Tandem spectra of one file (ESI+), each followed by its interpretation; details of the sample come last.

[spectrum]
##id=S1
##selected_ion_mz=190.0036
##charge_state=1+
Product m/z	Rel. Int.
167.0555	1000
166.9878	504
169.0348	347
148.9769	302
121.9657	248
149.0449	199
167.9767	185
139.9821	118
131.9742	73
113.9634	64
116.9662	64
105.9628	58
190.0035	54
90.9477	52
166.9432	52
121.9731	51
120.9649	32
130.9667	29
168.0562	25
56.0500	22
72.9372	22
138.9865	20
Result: Reads as inorganic or metal-containing ion. Confidence 0.80. Eluted at 4.3 min.

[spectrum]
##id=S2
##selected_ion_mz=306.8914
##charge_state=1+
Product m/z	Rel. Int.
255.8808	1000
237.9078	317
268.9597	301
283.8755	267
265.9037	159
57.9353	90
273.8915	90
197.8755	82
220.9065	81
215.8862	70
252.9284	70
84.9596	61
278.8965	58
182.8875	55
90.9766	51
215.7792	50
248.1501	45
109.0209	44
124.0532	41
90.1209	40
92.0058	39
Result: Reads as inorganic or metal-containing ion. Confidence 0.80. Eluted at 4.3 min.

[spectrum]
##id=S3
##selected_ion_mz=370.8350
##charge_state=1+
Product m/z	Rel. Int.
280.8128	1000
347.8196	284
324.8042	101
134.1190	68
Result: Reads as inorganic or metal-containing ion. Confidence 0.80. Eluted at 4.3 min.

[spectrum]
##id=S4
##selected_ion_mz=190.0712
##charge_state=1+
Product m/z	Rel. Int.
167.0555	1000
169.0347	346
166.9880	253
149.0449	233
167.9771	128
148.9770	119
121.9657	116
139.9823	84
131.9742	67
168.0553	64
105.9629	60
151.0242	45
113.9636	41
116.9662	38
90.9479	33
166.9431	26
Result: Reads as siloxane background ion. Confidence 0.95. Eluted at 4.3 min.

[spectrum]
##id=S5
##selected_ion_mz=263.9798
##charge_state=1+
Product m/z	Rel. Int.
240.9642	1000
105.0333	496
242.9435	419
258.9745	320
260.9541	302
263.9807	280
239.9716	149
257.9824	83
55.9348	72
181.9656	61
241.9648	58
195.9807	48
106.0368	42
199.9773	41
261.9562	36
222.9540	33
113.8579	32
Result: Reads as inorganic or metal-containing ion. Confidence 0.80. Eluted at 4.3 min.

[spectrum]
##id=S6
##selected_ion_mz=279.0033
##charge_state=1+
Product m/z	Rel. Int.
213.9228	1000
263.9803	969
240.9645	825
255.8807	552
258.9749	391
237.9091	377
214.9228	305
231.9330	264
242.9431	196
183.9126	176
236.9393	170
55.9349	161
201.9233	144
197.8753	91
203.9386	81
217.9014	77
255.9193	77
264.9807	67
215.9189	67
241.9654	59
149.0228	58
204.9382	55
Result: Reads as inorganic or metal-containing ion. Confidence 0.80. Eluted at 4.3 min.

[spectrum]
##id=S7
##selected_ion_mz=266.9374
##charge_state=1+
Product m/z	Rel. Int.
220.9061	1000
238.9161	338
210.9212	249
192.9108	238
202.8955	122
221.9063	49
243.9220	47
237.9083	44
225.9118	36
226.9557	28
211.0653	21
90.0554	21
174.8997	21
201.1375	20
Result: Reads as inorganic or metal-containing ion. Confidence 0.80. Eluted at 4.3 min.

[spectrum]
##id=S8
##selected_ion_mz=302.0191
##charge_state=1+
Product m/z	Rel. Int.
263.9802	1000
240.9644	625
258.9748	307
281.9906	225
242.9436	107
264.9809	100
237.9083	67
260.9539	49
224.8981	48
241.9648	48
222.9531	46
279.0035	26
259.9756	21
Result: Reads as inorganic or metal-containing ion. Confidence 0.80. Eluted at 4.3 min.

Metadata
Organism or sample type: Homo sapiens
Instrument: Q Exactive
Preparation in this study: 80% ethanol extraction of NIST SRM 1950; UHPLC on Phenomenex Kinetex (1.3, 1.7, 2.6 um) and Luna (1.6 um Polar, PS) C18 columns; Thermo Q Exactive, positive mode, DDA MS2.
Material: serum (NIST SRM 1950)
Method: Luna 1.6 um C18 PS
Dose: dilution factor 125
Extract: 80% ethanol
Study: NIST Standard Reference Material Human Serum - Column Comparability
Tags: GNPS, NIST, Serum, Chromatography
